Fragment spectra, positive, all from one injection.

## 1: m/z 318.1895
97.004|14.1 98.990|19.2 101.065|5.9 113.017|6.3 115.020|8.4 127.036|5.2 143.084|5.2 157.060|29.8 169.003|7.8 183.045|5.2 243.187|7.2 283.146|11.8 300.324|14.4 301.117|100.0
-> The ion is C15H28NO6+. This scan alone may not settle the call. Some main peaks are unassigned, so the spectrum may be mixed. RT 0.1 min.

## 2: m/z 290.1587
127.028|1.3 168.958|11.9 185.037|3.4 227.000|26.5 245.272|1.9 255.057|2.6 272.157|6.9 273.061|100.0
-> The ion is C13H24NO6+. This scan alone may not settle the call. Some main peaks are unassigned, so the spectrum may be mixed. RT 0.2 min.

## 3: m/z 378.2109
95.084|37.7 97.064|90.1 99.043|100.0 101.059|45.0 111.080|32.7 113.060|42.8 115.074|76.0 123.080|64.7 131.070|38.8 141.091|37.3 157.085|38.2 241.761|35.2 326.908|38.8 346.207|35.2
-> Best ion formula, uncertain: C17H32NO8+. The call may need more than this one scan. Confidence 0.64. RT 0.3 min.
Fragment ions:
- 97.064: C6H9O+
- 99.043: C5H7O2+
- 101.059: C5H9O2+
- 111.080: C7H11O+
- 113.060: C6H9O2+
- 115.074: C6H11O2+
- 123.080: C8H11O+
- 131.070: C6H11O3+
- 141.091: C8H13O2+
- 157.085: C8H13O3+

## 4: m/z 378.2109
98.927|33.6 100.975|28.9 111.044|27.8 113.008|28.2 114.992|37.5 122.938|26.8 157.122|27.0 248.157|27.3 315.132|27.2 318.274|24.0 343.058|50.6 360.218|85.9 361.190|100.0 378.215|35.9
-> Fragments with one fitting formula: 157.122 C9H17O2+, 111.044 C6H7O2+. RT 0.4 min.

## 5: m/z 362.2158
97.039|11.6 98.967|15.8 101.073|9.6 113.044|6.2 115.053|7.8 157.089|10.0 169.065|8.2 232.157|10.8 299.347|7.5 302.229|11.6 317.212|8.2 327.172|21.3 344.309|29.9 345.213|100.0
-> The ion is C17H32NO7+. This scan alone may not settle the call. Some main peaks are unassigned, so the spectrum may be mixed. RT 0.4 min.

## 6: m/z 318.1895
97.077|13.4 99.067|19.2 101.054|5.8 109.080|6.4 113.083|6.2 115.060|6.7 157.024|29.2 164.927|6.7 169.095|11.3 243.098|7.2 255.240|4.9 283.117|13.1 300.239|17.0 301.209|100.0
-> The ion is C15H28NO6+. This scan alone may not settle the call. Some main peaks are unassigned, so the spectrum may be mixed. RT 0.5 min.

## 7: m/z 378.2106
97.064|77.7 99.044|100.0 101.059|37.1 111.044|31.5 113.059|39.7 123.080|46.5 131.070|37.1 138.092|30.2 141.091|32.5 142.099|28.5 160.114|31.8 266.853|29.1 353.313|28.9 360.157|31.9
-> Best ion formula, uncertain: C17H32NO8+. The call may need more than this one scan. Confidence 0.63. RT 0.5 min.
Fragment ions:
- 97.064: C6H9O+
- 99.044: C5H7O2+
- 101.059: C5H9O2+
- 111.044: C6H7O2+
- 113.059: C6H9O2+
- 123.080: C8H11O+
- 131.070: C6H11O3+
- 141.091: C8H13O2+

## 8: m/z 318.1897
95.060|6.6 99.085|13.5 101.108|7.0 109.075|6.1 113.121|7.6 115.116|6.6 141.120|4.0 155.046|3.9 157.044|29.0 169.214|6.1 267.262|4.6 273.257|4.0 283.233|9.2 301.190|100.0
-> The ion is C15H28NO6+. This scan alone may not settle the call. RT 0.7 min.

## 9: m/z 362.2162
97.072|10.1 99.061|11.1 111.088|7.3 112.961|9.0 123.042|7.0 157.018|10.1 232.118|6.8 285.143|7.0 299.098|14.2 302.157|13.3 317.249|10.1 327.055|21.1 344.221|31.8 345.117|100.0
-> Best ion formula, uncertain: C17H32NO7+. This scan alone may not settle the call. Some main peaks are unassigned, so the spectrum may be mixed. RT 0.8 min.

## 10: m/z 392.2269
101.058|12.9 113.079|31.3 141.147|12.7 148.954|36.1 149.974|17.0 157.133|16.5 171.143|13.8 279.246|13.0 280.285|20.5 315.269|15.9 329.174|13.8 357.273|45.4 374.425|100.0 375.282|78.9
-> Fragments with one fitting formula: 157.133 C8H17N2O+. RT 0.8 min.

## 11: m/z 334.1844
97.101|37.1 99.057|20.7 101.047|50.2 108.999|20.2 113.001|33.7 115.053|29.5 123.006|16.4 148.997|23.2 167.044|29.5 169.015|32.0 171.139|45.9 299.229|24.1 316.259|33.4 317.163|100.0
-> Fragments with one fitting formula: 97.101 C7H13+. RT 0.9 min.

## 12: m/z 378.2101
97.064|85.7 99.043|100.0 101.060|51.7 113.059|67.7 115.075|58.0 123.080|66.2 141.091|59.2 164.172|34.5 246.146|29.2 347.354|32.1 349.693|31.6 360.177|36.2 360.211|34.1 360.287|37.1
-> Best ion formula, uncertain: C17H32NO8+. The call may need more than this one scan. Confidence 0.61. RT 1.0 min.
Fragment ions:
- 97.064: C6H9O+
- 99.043: C5H7O2+
- 101.060: C5H9O2+
- 113.059: C6H9O2+
- 115.075: C6H11O2+
- 123.080: C8H11O+
- 141.091: C8H13O2+
- 360.177: C17H28O8+•

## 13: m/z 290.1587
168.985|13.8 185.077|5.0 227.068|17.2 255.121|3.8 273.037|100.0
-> The ion is C13H24NO6+. This scan alone may not settle the call. Some main peaks are unassigned, so the spectrum may be mixed. RT 1.0 min.

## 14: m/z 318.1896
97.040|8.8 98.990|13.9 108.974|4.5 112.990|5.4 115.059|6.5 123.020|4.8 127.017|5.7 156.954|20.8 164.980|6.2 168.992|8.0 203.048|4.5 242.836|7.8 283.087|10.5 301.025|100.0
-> The ion is C15H28NO6+. This scan alone may not settle the call. Some main peaks are unassigned, so the spectrum may be mixed. RT 1.1 min.

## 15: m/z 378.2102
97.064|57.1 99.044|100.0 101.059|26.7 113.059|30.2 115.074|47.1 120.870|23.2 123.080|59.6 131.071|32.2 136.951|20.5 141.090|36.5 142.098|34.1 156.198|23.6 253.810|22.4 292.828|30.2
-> Best ion formula, uncertain: C17H32NO8+. This scan alone may not settle the call. Confidence 0.77. RT 1.2 min.
Fragment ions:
- 97.064: C6H9O+
- 99.044: C5H7O2+
- 101.059: C5H9O2+
- 113.059: C6H9O2+
- 115.074: C6H11O2+
- 123.080: C8H11O+
- 131.071: C6H11O3+
- 141.090: C8H13O2+

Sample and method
Species: Homo sapiens
Instrument: LTQ Velos ETD
Clinical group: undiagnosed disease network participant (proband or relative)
Material: blood plasma
Method: LC-MS/MS lipidomics positive mode
Project: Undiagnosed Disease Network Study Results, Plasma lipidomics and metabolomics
